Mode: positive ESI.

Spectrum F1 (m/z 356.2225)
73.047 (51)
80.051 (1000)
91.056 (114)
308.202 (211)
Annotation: Composition C22H30NO3+; not identified further. A better scan would help confirm this. Some main peaks are unassigned, so the spectrum may be mixed. Retention time: 394 s.

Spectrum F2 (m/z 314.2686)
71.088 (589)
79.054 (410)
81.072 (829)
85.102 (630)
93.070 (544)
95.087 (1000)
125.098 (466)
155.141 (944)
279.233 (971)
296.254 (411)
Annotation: Composition C18H36NO3+; not identified further. Retention time: 395 s.

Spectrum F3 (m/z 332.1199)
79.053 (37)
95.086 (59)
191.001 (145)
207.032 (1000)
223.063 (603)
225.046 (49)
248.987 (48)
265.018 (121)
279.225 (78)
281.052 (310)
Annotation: Likely siloxane background ion. Retention time: 395 s.

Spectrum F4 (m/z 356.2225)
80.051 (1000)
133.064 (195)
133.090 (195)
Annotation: Composition C22H30NO3+; not identified further. Retention time: 396 s.
Peaks:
80.051: C5H6N+
133.064: C9H9O+

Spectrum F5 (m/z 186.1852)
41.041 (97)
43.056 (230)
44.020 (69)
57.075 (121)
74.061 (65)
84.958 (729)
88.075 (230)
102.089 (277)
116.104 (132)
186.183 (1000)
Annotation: Low-mass fragments fit 88.075 C4H10NO+, 74.061 C3H8NO+. Retention time: 396 s.

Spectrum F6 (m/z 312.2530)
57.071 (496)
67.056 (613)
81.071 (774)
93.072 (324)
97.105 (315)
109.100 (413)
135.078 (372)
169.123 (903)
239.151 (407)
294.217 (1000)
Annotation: Tentative composition C18H34NO3+. Retention time: 396 s.

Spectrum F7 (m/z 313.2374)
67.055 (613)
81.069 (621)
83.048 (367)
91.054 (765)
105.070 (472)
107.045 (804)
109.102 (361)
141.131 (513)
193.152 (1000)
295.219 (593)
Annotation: C18H33O4+; most likely C18H32O4 as [M+H]+. No structure assigned. Some main peaks are unassigned, so the spectrum may be mixed. Retention time: 397 s.

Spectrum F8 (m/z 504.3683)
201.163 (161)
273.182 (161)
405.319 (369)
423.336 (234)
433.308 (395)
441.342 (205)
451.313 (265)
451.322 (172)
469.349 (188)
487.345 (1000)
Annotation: Tentative composition C30H50NO5+. Retention time: 398 s.
Peaks:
201.163: C15H21+
433.308: C30H41O2+
451.322: C30H43O3+
487.345: C30H47O5+

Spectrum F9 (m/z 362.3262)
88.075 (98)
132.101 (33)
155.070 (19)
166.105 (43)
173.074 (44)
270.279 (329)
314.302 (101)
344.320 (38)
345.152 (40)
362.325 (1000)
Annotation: Composition C20H44NO4+; not identified further. A better scan would help confirm this. Retention time: 399 s.
Peaks:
88.075: C4H10NO+
132.101: C6H14NO2+
270.279: C17H36NO+
362.325: C20H44NO4+ (precursor)

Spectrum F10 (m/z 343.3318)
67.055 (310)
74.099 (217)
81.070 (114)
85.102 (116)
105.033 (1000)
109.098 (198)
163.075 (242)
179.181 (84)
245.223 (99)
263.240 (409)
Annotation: Tentative composition C20H43N2O2+. Retention time: 400 s.

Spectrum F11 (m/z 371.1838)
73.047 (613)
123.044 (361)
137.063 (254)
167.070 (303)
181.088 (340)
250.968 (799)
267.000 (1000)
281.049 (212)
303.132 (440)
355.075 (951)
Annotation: Likely siloxane background ion. Retention time: 400 s.

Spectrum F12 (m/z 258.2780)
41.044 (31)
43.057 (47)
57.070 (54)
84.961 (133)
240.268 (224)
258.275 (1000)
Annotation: Neutral losses: H2O to 240.268. Low-mass fragments fit 57.070 C4H9+. Retention time: 401 s.

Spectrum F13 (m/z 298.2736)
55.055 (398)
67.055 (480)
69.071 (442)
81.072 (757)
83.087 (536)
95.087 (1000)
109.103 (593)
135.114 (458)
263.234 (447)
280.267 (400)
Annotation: Composition C18H36NO2+; not identified further. A better scan would help confirm this. Retention time: 401 s.

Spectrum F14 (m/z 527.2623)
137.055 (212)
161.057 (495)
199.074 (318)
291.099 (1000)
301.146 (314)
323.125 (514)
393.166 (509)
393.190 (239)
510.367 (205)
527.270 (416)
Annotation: Tentative composition C30H39O8+. A better scan would help confirm this. Retention time: 401 s.

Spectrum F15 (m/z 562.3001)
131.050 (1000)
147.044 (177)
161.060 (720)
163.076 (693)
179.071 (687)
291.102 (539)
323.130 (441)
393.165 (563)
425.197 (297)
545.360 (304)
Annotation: [M+NH4]+ of C30H40O9; a weak lead is COc1cc(C(O)C(COC(=O)CC(C)C)Oc2ccc(C=CCOC(=O)CC(C)C)cc2OC)ccc1O or something close to it. Retention time: 401 s.
Ranked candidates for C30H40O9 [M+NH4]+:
COc1cc(C(O)C(COC(=O)CC(C)C)Oc2ccc(C=CCOC(=O)CC(C)C)cc2OC)ccc1O (41%)
none of these (59%)
Peaks:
131.050: C9H7O+
147.044: C9H7O2+
161.060: C10H9O2+
163.076: C10H11O2+
179.071: C10H11O3+
291.102: C19H15O3+

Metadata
Mass spectrometer: TripleTOF 5600
Study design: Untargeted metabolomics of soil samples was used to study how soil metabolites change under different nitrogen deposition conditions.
Sample metadata: method: positive mode, TripleTOF 5600; run type: pooled QC
Dataset: Nitrogen deposition soil samples
